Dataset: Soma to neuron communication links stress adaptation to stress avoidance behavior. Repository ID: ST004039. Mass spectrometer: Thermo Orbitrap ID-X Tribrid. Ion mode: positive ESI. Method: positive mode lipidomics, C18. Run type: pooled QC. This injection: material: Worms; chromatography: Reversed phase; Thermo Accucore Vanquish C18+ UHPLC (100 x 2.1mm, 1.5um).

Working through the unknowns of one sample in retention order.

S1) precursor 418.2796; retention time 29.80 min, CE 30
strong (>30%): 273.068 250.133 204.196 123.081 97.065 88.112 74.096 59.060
Tentative composition C21H40NO7+. This scan alone may not settle the call. The spectrum may be mixed.
Peak formulas, by exact mass: 204.196 C11H26NO2+; 123.081 C8H11O+; 97.065 C6H9O+; 88.112 C5H14N+; 74.096 C4H12N+

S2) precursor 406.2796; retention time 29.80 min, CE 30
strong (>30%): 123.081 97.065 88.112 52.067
Tentative composition C20H40NO7+. This scan alone may not settle the call. The spectrum may be mixed.
Peak formulas, by exact mass: 97.065 C6H9O+; 88.112 C5H14N+

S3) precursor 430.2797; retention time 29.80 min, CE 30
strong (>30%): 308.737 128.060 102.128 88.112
Tentative composition C22H40NO7+. Another ion of the same compound would help confirm this. The spectrum may be mixed.
Peak formulas, by exact mass: 102.128 C6H16N+; 88.112 C5H14N+

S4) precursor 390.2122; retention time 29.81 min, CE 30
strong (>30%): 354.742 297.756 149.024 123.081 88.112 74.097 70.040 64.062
Tentative composition C18H32NO8+. This scan alone may not settle the call. The spectrum may be mixed.
Peak formulas, by exact mass: 123.081 C8H11O+; 88.112 C5H14N+; 74.097 C4H12N+

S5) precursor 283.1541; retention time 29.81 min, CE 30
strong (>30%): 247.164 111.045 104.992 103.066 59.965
Composition C15H23O5+; not identified further. May be an in-source fragment. Some main peaks are unassigned, so the spectrum may be mixed. The spectrum may be mixed.

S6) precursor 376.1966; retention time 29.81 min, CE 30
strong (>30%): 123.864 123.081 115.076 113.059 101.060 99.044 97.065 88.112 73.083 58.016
Tentative composition C17H30NO8+. The spectrum may be mixed.
Peak formulas, by exact mass: 123.081 C8H11O+; 115.076 C6H11O2+; 113.059 C6H9O2+; 101.060 C5H9O2+; 99.044 C5H7O2+; 97.065 C6H9O+

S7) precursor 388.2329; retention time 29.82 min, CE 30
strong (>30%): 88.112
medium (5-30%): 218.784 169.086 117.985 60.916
Tentative composition C19H34NO7+. This scan alone may not settle the call. The spectrum may be mixed.
Peak formulas, by exact mass: 169.086 C9H13O3+; 88.112 C5H14N+

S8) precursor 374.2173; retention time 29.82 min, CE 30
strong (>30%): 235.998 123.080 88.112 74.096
Tentative composition C18H32NO7+. The spectrum may be mixed.
Peak formulas, by exact mass: 123.080 C8H11O+; 88.112 C5H14N+; 74.096 C4H12N+

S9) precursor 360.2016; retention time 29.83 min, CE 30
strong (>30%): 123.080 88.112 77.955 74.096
Tentative composition C17H30NO7+. This scan alone may not settle the call. The spectrum may be mixed.
Peak formulas, by exact mass: 123.080 C8H11O+; 88.112 C5H14N+; 74.096 C4H12N+

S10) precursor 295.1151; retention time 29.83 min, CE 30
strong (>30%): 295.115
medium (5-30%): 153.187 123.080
C13H20NaO6+; most likely C13H20O6 as [M+Na]+. No structure assigned. Another ion of the same compound would help confirm this. The spectrum may be mixed.
Peak formulas, by exact mass: 295.115 precursor; 123.080 C8H11O+

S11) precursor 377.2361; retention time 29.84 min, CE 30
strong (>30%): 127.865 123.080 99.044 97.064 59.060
Tentative composition C18H34NO7+. The selected precursor is its M+1 isotope peak. The spectrum may be mixed.

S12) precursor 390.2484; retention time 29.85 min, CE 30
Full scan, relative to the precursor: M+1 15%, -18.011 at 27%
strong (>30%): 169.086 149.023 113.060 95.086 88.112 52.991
Tentative composition C19H36NO7+. This scan alone may not settle the call.
Peak formulas, by exact mass: 169.086 C9H13O3+; 149.023 C8H5O3+; 113.060 C6H9O2+; 95.086 C7H11+; 88.112 C5H14N+

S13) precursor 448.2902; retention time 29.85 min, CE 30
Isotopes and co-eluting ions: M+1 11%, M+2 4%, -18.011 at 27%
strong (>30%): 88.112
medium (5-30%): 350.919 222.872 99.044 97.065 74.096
Tentative composition C22H42NO8+.
Peak formulas, by exact mass: 99.044 C5H7O2+; 97.065 C6H9O+; 88.112 C5H14N+; 74.096 C4H12N+

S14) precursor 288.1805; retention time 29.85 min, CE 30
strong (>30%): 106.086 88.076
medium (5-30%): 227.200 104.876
Composition C14H26NO5+; not identified further. This scan alone may not settle the call. The spectrum may be mixed.
Peak formulas, by exact mass: 106.086 C4H12NO2+; 88.076 C4H10NO+

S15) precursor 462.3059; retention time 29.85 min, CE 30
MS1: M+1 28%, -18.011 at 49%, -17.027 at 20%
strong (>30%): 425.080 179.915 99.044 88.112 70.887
Tentative composition C23H44NO8+. Another ion of the same compound would help confirm this.
Peak formulas, by exact mass: 99.044 C5H7O2+; 88.112 C5H14N+
